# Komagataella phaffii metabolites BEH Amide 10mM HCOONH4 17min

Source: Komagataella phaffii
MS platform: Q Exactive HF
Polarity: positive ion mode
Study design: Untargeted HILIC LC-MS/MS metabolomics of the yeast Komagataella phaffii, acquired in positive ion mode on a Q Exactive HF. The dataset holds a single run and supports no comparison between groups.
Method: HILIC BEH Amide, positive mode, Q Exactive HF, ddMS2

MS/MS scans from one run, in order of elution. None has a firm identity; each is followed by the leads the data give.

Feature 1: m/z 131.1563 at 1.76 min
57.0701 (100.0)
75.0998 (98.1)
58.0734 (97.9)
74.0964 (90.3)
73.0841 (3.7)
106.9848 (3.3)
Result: Fragments with one fitting formula: 57.0701 C4H9+.

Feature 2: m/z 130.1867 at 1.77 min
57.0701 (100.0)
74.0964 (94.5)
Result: Unknown.

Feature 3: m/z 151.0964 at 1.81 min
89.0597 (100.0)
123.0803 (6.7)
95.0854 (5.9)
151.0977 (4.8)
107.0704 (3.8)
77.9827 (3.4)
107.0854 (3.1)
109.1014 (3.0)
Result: Ion formula probably C6H15O4+. The call may need more than this one scan. Confidence 0.78.
Ranked candidates for C6H14O4 [M+H]+: Triethylene glycol, OCCOCCOCCO 0.54; none of these 0.46

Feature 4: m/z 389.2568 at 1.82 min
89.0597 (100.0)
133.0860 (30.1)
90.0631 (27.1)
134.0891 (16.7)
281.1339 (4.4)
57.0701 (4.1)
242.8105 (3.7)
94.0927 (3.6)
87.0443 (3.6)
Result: Fragments with one fitting formula: 133.0860 C6H13O3+, 89.0597 C4H9O2+.

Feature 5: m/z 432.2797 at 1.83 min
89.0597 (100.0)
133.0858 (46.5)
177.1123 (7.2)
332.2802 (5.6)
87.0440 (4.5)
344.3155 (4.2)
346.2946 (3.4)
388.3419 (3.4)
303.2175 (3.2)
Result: [M+NH4]+ of C18H38O10, probably Nonaethylene glycol, OCCOCCOCCOCCOCCOCCOCCOCCOCCO. Class: Organooxygen compounds. Confidence 0.85.
Ranked candidates for C18H38O10 [M+NH4]+: Nonaethylene glycol, OCCOCCOCCOCCOCCOCCOCCOCCOCCO 0.85; none of these 0.15

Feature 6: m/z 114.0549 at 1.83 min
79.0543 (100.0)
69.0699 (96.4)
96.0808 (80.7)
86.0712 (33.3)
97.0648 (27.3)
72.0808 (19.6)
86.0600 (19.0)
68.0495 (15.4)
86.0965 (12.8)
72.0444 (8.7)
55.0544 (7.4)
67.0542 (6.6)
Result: Ion C5H8NO2+, likely [M+H]+ of C5H7NO2; structure open.

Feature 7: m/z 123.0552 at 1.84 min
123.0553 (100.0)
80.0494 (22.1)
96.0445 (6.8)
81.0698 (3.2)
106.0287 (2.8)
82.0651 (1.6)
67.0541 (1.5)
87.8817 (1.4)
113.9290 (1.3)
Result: Main product ions: 106.0287 C6H4NO+, 96.0445 C5H6NO+, 80.0494 C5H6N+, 67.0541 C5H7+. [M+H]+ of C6H6N2O; a weak lead is Nicotinamide, NC(=O)c1cccnc1 or something close to it. Confidence 0.63.
Ranked candidates for C6H6N2O [M+H]+: Nicotinamide, NC(=O)c1cccnc1 0.33; Isonicotinamide, NC(=O)c1ccncc1 0.18; none of these 0.49

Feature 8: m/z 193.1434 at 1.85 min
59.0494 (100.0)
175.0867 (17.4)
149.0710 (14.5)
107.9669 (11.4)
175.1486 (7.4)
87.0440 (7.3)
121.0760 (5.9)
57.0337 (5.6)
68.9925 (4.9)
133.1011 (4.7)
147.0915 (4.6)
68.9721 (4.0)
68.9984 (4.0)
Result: Ion C9H21O4+, likely [M+H]+ of C9H20O4; structure open. Confidence 0.79.
Ranked candidates for C9H20O4 [M+H]+: 2-[2-(2-hydroxypropoxy)propoxy]propan-1-ol, CC(O)COC(C)COC(C)CO 0.16; CC(CO)OCCCOCCCO (in silico) 0.03; none of these 0.81

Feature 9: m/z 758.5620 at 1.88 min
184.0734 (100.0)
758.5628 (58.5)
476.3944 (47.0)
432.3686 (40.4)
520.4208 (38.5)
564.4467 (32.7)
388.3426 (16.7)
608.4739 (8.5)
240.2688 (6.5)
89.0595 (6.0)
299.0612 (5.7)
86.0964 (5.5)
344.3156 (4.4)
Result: Fragments with one fitting formula: 89.0595 C4H9O2+, 86.0964 C5H12N+.

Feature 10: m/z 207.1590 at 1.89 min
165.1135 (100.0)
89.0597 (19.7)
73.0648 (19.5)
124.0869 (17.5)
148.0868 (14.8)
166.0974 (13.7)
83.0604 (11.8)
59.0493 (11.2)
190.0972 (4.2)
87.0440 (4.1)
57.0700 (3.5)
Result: Ion C10H23O4+, likely [M+H]+ of C10H22O4; structure open.

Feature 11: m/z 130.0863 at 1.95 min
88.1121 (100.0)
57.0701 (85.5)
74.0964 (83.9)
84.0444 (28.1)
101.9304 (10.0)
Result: Ion C6H12NO2+, likely [M+H]+ of C6H11NO2; structure open. Confidence 0.85.

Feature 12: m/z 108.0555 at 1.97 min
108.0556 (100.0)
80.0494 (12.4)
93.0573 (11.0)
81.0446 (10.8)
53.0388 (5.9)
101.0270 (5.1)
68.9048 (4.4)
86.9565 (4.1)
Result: Ion formula probably C5H6N3+. The call may need more than this one scan.

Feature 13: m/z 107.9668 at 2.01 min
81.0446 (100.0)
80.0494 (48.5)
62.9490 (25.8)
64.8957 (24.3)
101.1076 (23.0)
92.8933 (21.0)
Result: Unassigned.

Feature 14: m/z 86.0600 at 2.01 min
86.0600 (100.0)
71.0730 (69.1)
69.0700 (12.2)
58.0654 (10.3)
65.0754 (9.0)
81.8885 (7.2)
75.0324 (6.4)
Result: Ion formula probably C4H8NO+.

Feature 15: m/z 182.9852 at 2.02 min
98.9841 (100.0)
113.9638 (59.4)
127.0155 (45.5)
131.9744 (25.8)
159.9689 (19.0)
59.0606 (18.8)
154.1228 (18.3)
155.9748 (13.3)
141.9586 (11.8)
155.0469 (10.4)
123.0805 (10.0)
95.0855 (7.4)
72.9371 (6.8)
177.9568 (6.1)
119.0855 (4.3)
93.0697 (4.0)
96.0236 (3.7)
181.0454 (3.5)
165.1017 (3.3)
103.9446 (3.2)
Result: Likely inorganic or metal-containing ion. Confidence 0.80.
